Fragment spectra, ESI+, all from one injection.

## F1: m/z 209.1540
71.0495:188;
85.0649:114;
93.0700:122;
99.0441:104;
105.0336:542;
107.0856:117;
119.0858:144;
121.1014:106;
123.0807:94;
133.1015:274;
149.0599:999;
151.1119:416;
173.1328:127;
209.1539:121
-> C13H21O2+; most likely C13H20O2 as [M+H]+. No structure assigned. Confidence 0.85. Elutes at 3.5 min.
Peaks: 209.1539 precursor; 173.1328 C13H17+; 151.1119 C10H15O+; 133.1015 C10H13+; 123.0807 C8H11O+; 121.1014 C9H13+; 119.0858 C9H11+; 107.0856 C8H11+; 105.0336 C7H5O+; 99.0441 C5H7O2+; 93.0700 C7H9+; 85.0649 C5H9O+; 71.0495 C4H7O+
Candidates for C13H20O2 [M+H]+, with the chance of each: 0.13 CC(=O)C=CC12OC1(C)CCCC2(C)C; 0.06 CC1=CC(=O)CC(C)(C)C1C=CC(C)O; 0.81 something else

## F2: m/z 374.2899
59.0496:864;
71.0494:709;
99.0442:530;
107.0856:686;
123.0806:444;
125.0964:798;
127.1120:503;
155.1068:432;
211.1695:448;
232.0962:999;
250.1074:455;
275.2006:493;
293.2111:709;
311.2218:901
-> Best ion formula, uncertain: C20H40NO5+. Confidence 0.54. Elutes at 3.5 min.
Peaks: 311.2218 C18H31O4+; 293.2111 C18H29O3+; 275.2006 C18H27O2+; 211.1695 C13H23O2+; 155.1068 C9H15O2+; 127.1120 C8H15O+; 125.0964 C8H13O+; 123.0806 C8H11O+; 107.0856 C8H11+; 99.0442 C5H7O2+; 71.0494 C4H7O+; 59.0496 C3H7O+

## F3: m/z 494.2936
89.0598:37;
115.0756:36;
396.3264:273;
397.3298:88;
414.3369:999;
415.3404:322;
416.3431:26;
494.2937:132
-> C27H44NO5S+; most likely C27H43NO5S as [M+H]+. No structure assigned. Confidence 0.81. Elutes at 3.5 min.
Peaks: 494.2937 precursor; 414.3369 C27H44NO2+; 396.3264 C27H42NO+

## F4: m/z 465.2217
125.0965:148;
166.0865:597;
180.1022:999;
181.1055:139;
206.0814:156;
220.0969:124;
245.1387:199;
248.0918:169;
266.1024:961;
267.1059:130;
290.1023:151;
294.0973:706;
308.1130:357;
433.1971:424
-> Best ion formula, uncertain: C26H30N3O5+. What was isolated is the M+1 isotope of that ion. Confidence 0.51. Elutes at 3.5 min.

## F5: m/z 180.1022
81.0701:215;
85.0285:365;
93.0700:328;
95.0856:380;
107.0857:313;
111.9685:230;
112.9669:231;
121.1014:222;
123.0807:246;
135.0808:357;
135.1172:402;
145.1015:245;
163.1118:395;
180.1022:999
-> Mass differences fit CH3NO to 135.0808. Fragments with one fitting formula: 135.0808 C9H11O+, 123.0807 C8H11O+, 121.1014 C9H13+, 107.0857 C8H11+, 95.0856 C7H11+, 93.0700 C7H9+, 85.0285 C4H5O2+, 81.0701 C6H9+. Elutes at 3.5 min.

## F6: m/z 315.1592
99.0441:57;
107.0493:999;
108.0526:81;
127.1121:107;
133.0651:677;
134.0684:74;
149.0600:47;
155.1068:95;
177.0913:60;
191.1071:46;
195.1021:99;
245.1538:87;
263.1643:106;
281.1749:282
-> [M+H]+ of C19H22O4; best candidate, uncertain: Platyphyllonol, O=C(CCc1ccc(O)cc1)CC(O)CCc1ccc(O)cc1. Confidence 0.53. Elutes at 3.6 min.
Peaks: 245.1538 C16H21O2+; 195.1021 C11H15O3+; 191.1071 C12H15O2+; 177.0913 C11H13O2+; 155.1068 C9H15O2+; 149.0600 C9H9O2+; 133.0651 C9H9O+; 127.1121 C8H15O+; 107.0493 C7H7O+; 99.0441 C5H7O2+
Candidates for C19H22O4 [M+H]+, with the chance of each: 0.53 Platyphyllonol, O=C(CCc1ccc(O)cc1)CC(O)CCc1ccc(O)cc1; 0.47 something else

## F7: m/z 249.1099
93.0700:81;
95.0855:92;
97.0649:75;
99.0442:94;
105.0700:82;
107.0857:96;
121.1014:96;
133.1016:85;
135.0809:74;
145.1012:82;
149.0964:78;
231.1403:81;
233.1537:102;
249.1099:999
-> C12H18NaO4+; most likely C12H18O4 as [M+Na]+. No structure assigned. Confidence 0.90. Elutes at 3.6 min.
Peaks: 249.1099 precursor; 149.0964 C10H13O+; 145.1012 C11H13+; 135.0809 C9H11O+; 133.1016 C10H13+; 121.1014 C9H13+; 107.0857 C8H11+; 105.0700 C8H9+; 99.0442 C5H7O2+; 97.0649 C6H9O+; 95.0855 C7H11+; 93.0700 C7H9+

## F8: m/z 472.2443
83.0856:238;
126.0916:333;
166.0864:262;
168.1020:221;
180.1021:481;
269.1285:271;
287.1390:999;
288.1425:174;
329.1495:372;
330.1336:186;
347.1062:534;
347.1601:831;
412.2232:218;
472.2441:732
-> Best ion formula, uncertain: C25H34N3O6+. Confidence 0.59. Elutes at 3.6 min.
Peaks: 472.2441 precursor; 412.2232 C23H30N3O4+; 347.1601 C18H23N2O5+; 330.1336 C18H20NO5+; 329.1495 C18H21N2O4+; 287.1390 C16H19N2O3+; 269.1285 C16H17N2O2+; 180.1021 C10H14NO2+; 168.1020 C9H14NO2+; 166.0864 C9H12NO2+; 126.0916 C7H12NO+; 83.0856 C6H11+

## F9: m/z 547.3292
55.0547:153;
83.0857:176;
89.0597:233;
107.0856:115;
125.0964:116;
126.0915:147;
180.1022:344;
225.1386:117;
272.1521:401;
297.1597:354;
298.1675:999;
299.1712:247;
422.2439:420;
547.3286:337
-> Best ion formula, uncertain: C32H43N4O4+. A better scan would help confirm this. Confidence 0.68. Elutes at 3.6 min.
Peaks: 547.3286 precursor; 422.2439 C25H32N3O3+; 298.1675 C18H22N2O2+•; 297.1597 C18H21N2O2+; 272.1521 C16H20N2O2+•; 225.1386 C15H17N2+; 180.1022 C10H14NO2+; 126.0915 C7H12NO+; 125.0964 C8H13O+; 107.0856 C8H11+; 83.0857 C6H11+; 55.0547 C4H7+

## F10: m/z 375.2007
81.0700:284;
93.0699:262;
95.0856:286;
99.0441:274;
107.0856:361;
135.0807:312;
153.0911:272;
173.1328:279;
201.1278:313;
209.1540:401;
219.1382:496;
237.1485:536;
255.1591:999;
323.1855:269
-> C18H31O8+; most likely C18H30O8 as [M+H]+. No structure assigned. Confidence 0.77. Elutes at 3.6 min.
Peaks: 255.1591 C14H23O4+; 237.1485 C14H21O3+; 209.1540 C13H21O2+; 201.1278 C14H17O+; 173.1328 C13H17+; 153.0911 C9H13O2+; 135.0807 C9H11O+; 107.0856 C8H11+; 99.0441 C5H7O2+; 95.0856 C7H11+; 93.0699 C7H9+; 81.0700 C6H9+

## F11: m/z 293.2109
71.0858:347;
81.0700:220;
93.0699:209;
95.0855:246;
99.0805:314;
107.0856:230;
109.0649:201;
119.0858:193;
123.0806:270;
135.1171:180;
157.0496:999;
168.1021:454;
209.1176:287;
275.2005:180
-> Ion formula C18H29O3+; adduct and structure open. Confidence 1.00. Elutes at 3.6 min.
Peaks: 275.2005 C18H27O2+; 209.1176 C12H17O3+; 135.1171 C10H15+; 123.0806 C8H11O+; 119.0858 C9H11+; 109.0649 C7H9O+; 107.0856 C8H11+; 99.0805 C6H11O+; 95.0855 C7H11+; 93.0699 C7H9+; 81.0700 C6H9+; 71.0858 C5H11+

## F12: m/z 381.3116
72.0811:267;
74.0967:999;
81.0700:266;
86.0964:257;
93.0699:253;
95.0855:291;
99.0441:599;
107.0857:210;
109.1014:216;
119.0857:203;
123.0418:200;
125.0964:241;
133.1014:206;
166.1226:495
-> Best ion formula, uncertain: C22H41N2O3+. A better scan would help confirm this. Confidence 0.78. Elutes at 3.6 min.
Peaks: 166.1226 C10H16NO+; 133.1014 C10H13+; 125.0964 C8H13O+; 119.0857 C9H11+; 109.1014 C8H13+; 107.0857 C8H11+; 99.0441 C5H7O2+; 95.0855 C7H11+; 93.0699 C7H9+; 86.0964 C5H12N+; 81.0700 C6H9+; 74.0967 C4H12N+; 72.0811 C4H10N+

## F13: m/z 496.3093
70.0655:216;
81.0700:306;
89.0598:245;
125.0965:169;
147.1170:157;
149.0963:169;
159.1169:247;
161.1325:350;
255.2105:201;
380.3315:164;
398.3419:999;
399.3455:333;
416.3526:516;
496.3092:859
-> C27H46NO5S+; most likely C27H45NO5S as [M+H]+. No structure assigned. Class: Steroids and steroid derivatives. Confidence 0.83. Elutes at 3.6 min.
Peaks: 496.3092 precursor; 416.3526 C27H46NO2+; 398.3419 C27H44NO+; 255.2105 C19H27+; 161.1325 C12H17+; 159.1169 C12H15+; 149.0963 C10H13O+; 147.1170 C11H15+; 125.0965 C8H13O+; 81.0700 C6H9+; 70.0655 C4H8N+
Candidates for C27H45NO5S [M+H]+, with the chance of each: 0.11 CC1CCC2(NC1)OC1CC3C4CCC5CC(OS(=O)(=O)O)CCC5(C)C4CCC3(C)C1C2C (in silico); 0.06 CC(C)CCCC(C)C1CCC2C3CC(=NO)C4=CC(OS(=O)(=O)O)CCC4(C)C3CCC12C; 0.83 something else

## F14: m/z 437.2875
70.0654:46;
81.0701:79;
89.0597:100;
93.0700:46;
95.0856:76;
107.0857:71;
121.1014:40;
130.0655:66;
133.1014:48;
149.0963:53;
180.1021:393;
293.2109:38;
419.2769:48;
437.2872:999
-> Mass differences fit H2O to 419.2769. Fragments with one fitting formula: 149.0963 C10H13O+, 133.1014 C10H13+, 130.0655 C9H8N+, 121.1014 C9H13+, 107.0857 C8H11+, 95.0856 C7H11+, 93.0700 C7H9+, 89.0597 C4H9O2+, 81.0701 C6H9+, 70.0654 C4H8N+. Elutes at 3.6 min.

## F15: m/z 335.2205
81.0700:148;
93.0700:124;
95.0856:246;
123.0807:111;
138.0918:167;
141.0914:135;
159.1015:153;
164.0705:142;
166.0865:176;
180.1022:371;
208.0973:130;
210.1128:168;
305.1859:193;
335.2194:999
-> Best ion formula, uncertain: C18H32NaO4+. This ion alone may not settle the call. Confidence 0.74. Elutes at 3.7 min.
Peaks: 335.2194 precursor; 159.1015 C8H15O3+; 141.0914 C8H13O2+; 123.0807 C8H11O+; 95.0856 C7H11+; 93.0700 C7H9+; 81.0700 C6H9+

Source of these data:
Organism: Homo sapiens
Instrument: Q Exactive
Study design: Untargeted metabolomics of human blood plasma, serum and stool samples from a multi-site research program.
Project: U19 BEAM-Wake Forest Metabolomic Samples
